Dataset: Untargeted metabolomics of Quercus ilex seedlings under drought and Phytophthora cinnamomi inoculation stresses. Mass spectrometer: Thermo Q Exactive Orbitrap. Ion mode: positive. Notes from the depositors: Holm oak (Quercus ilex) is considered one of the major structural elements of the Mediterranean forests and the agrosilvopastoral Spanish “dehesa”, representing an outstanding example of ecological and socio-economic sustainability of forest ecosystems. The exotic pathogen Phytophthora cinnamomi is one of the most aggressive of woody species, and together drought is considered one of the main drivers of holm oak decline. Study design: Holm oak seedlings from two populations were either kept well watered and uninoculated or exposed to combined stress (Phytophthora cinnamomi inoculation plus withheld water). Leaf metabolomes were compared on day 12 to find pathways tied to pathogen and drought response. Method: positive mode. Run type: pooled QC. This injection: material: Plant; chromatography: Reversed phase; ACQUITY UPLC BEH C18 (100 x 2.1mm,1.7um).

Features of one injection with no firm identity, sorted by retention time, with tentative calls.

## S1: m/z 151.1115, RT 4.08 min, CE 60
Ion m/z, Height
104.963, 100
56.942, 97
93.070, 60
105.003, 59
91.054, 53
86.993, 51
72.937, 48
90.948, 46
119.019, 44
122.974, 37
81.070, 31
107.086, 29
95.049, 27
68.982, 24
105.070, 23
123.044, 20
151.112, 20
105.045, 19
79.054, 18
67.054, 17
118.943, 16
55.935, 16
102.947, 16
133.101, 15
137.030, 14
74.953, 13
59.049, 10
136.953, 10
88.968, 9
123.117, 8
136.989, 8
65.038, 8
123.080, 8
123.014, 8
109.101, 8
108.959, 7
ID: The ion is C10H15O+. Some main peaks are unassigned, so the spectrum may be mixed. The spectrum may be mixed.

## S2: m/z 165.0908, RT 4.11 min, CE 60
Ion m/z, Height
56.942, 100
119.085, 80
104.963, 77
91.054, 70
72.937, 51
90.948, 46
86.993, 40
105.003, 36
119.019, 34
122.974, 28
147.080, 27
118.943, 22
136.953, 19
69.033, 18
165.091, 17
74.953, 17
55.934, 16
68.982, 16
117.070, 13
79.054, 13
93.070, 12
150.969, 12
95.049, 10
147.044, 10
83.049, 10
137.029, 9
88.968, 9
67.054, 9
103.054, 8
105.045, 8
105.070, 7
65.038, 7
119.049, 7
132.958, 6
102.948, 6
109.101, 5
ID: Tentative composition C10H13O2+. Some main peaks are unassigned, so the spectrum may be mixed. The spectrum may be mixed.

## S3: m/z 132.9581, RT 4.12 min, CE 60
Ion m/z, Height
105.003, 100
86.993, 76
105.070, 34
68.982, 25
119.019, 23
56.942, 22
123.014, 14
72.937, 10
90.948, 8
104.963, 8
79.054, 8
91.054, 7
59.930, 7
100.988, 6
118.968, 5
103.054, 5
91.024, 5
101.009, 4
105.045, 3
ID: Reads as inorganic or metal-containing ion. This scan alone may not settle the call. (p = 0.78) The spectrum may be mixed.

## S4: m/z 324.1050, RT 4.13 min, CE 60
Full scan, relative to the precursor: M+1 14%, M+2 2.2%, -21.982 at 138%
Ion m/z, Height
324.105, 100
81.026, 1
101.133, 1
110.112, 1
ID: The ion is C13H19NNaO7+. Another ion of the same compound would help confirm this.

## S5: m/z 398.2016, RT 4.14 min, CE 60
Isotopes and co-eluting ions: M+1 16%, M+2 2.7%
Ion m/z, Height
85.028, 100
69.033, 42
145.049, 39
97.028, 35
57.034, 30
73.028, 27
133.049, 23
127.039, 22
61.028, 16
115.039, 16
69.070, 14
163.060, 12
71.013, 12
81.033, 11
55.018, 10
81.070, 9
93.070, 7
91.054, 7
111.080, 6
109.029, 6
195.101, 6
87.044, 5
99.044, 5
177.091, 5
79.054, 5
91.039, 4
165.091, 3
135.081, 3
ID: [M+NH4]+ of C16H28O10; a weak lead is C=C(C)CCOC1OC(COC2OCC(O)C(O)C2O)C(O)C(O)C1O or something close to it. (p = 0.52).
Peak formulas, by exact mass: 55.018 C3H3O+; 57.034 C3H5O+; 61.028 C2H5O2+; 69.033 C4H5O+; 69.070 C5H9+; 71.013 C3H3O2+; 73.028 C3H5O2+; 79.054 C6H7+; 81.033 C5H5O+; 81.070 C6H9+; 85.028 C4H5O2+; 87.044 C4H7O2+; 91.054 C7H7+; 93.070 C7H9+; 97.028 C5H5O2+; 99.044 C5H7O2+; 109.029 C6H5O2+; 111.080 C7H11O+; 115.039 C5H7O3+; 127.039 C6H7O3+; 133.049 C5H9O4+; 145.049 C6H9O4+; 163.060 C6H11O5+; 177.091 C11H13O2+; 195.101 C11H15O3+

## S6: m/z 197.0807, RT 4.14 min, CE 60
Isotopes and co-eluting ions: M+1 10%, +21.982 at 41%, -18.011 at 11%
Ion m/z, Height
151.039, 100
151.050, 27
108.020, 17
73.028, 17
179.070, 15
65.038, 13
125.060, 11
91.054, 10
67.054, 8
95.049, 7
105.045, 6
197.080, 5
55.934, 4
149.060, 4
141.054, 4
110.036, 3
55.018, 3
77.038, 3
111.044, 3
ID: Tentatively beta-Hydroxypropiovanillone, COc1cc(C(=O)CCO)ccc1O (C10H12O4, [M+H]+). (p = 0.61).
Peak formulas, by exact mass: 65.038 C5H5+ (loss of C5H8O4); 67.054 C5H7+ (loss of C5H6O4); 73.028 C3H5O2+ (loss of C7H8O2); 91.054 C7H7+ (loss of C3H6O4); 95.049 C6H7O+ (loss of C4H6O3); 108.020 C6H4O2+•; 125.060 C7H9O2+ (loss of C3H4O2); 151.039 C8H7O3+ (loss of C2H6O); 179.070 C10H11O3+ (loss of H2O); 197.080 C10H13O4+ (precursor)
Possible structures for C10H12O4 [M+H]+ (probability): beta-Hydroxypropiovanillone, COc1cc(C(=O)CCO)ccc1O: 61%; Ethyl vanillate, CCOC(=O)c1ccc(O)c(OC)c1: 4%; not listed: 35%

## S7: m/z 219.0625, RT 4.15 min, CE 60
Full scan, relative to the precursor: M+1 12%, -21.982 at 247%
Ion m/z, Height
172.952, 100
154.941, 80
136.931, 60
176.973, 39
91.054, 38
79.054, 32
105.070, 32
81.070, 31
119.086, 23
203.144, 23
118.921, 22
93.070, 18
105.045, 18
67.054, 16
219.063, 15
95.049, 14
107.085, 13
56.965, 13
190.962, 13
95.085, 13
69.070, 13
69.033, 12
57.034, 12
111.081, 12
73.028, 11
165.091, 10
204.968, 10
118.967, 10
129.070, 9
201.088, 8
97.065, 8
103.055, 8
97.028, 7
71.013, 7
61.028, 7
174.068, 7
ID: The ion is C10H12NaO4+. May be an in-source fragment. Some main peaks are unassigned, so the spectrum may be mixed.

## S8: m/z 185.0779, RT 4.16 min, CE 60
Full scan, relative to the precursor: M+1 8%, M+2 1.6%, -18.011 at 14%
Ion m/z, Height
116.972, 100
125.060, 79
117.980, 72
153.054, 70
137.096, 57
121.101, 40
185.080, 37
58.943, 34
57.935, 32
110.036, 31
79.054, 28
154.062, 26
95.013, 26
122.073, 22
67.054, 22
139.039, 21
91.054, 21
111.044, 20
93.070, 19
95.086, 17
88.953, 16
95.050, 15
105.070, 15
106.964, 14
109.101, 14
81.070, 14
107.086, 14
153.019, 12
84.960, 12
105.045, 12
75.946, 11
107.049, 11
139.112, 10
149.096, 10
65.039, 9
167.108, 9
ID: Low-mass fragments fit 139.039 C7H7O3+, 111.044 C6H7O2+.
